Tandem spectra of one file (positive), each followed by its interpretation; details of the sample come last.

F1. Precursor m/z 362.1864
mz 92.0042 abund 0.058
mz 112.9328 abund 0.056
mz 147.0914 abund 0.139 = C9H11N2+
mz 170.0963 abund 0.299 = C12H12N+
mz 190.1419 abund 0.056
mz 220.8874 abund 0.059
mz 230.1172 abund 0.277 = C14H16NO2+
mz 335.1738 abund 0.106 = C21H23N2O2+ (loss of HCN)
mz 362.1859 abund 1.000 = C22H24N3O2+ precursor
Annotation: Tentative composition C22H24N3O2+. RT 249 s.

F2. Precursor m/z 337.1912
mz 90.9775 abund 0.072
mz 91.8613 abund 0.071
mz 122.0962 abund 0.384 = C8H12N+
mz 151.0966 abund 0.072
mz 170.0963 abund 0.169 = C12H12N+
mz 230.1174 abund 0.158 = C14H16NO2+
mz 301.3633 abund 0.068
mz 337.1907 abund 1.000 = C21H25N2O2+ precursor
Annotation: Tentative composition C21H25N2O2+. RT 393 s.

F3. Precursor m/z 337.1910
mz 87.9489 abund 0.063
mz 122.0963 abund 0.274 = C8H12N+
mz 158.0973 abund 0.067 = C11H12N+
mz 170.0956 abund 0.119 = C12H12N+
mz 172.9755 abund 0.064
mz 230.1182 abund 0.160 = C14H16NO2+
mz 232.8534 abund 0.072
mz 232.8746 abund 0.074
mz 245.2633 abund 0.066
mz 337.1907 abund 1.000 = C21H25N2O2+ precursor
Annotation: Tentative composition C21H25N2O2+. RT 445 s.

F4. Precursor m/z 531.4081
mz 55.0184 abund 0.089 = C3H3O+
mz 57.0706 abund 0.264 = C4H9+
mz 71.0861 abund 0.279 = C5H11+
mz 73.0289 abund 0.292 = C3H5O2+
mz 85.1016 abund 0.141 = C6H13+
mz 105.0005 abund 1.000 = C3H5O2S+
mz 123.0111 abund 0.077 = C3H7O3S+
mz 273.1883 abund 0.090 = C15H29O2S+
mz 345.2078 abund 0.128 = C18H33O4S+
mz 531.4036 abund 0.257 = C30H59O5S+ precursor
Annotation: [M+H]+ of C30H58O5S; probably CCCCCCCCCCCCOC(=O)CCSCCC(=O)OCCCCCCC(O)CCCCC or a near isomer. RT 450 s.
Ranked candidates for C30H58O5S [M+H]+: Didodecyl 3,3'-sulphinylbispropionate, CCCCCCCCCCCCOC(=O)CC[S+]([O-])CCC(=O)OCCCCCCCCCCCC: 30%; CCCCCCCCCCCCOC(=O)CCSCCC(=O)OCCCCCCC(O)CCCCC: 5%; CCCCCCCCCCCCOC(=O)CCSCC(O)C(=O)OCCCCCCCCCCCC: 4%; CC(C)CCCCCCCCCOC(=O)CC[S+]([O-])CCC(=O)OCCCCCCCCCC(C)C (in silico): 3%; CCCCCCCCCCCCOC(=O)CCSCCC(=O)OCCCCCCCCCCCCO (in silico): 3%; other: 55%

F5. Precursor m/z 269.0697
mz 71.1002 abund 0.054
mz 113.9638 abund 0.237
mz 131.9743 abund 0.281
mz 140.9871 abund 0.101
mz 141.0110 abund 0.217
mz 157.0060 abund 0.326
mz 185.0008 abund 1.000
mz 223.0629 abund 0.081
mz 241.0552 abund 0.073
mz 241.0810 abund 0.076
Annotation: Likely calcium adduct ion: CaC9H18O5Na+. RT 489 s.

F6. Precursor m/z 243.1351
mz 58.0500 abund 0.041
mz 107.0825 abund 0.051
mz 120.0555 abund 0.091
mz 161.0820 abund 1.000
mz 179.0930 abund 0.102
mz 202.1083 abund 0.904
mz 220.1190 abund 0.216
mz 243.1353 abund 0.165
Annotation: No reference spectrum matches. No confident formula. RT 503 s.

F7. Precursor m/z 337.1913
mz 107.9670 abund 0.041
mz 122.0963 abund 0.385 = C8H12N+
mz 134.0960 abund 0.027 = C9H12N+
mz 170.0963 abund 0.186 = C12H12N+
mz 172.0975 abund 0.038
mz 184.8881 abund 0.030
mz 202.0854 abund 0.027 = C12H12NO2+
mz 230.1175 abund 0.201 = C14H16NO2+
mz 277.1700 abund 0.044 = C19H21N2+ (loss of C2H4O2)
mz 337.1909 abund 1.000 = C21H25N2O2+ precursor
Annotation: Tentative composition C21H25N2O2+. RT 505 s.

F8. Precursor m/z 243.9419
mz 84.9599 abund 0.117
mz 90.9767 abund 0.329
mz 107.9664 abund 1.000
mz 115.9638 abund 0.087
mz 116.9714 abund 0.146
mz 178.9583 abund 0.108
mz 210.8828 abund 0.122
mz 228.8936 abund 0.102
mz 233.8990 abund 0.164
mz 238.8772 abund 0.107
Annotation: Likely inorganic or metal-containing ion. RT 506 s.

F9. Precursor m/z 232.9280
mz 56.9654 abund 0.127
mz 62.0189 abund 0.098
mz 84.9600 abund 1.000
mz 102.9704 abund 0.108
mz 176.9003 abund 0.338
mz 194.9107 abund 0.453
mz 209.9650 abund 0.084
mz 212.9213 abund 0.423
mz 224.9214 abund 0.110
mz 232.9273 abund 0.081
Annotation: Likely inorganic or metal-containing ion. RT 508 s.

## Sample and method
MS platform: LTQ Orbitrap
Preparation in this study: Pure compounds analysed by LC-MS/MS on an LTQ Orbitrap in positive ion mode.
Method: LTQ Orbitrap, positive mode
Run type: standard
Material: pure plant-isolated natural compound
Project: MSMS-Chooser-[PF078-Stds-01]
Tags: Natural produtcs, Plant isolated compounds, Pure compounds
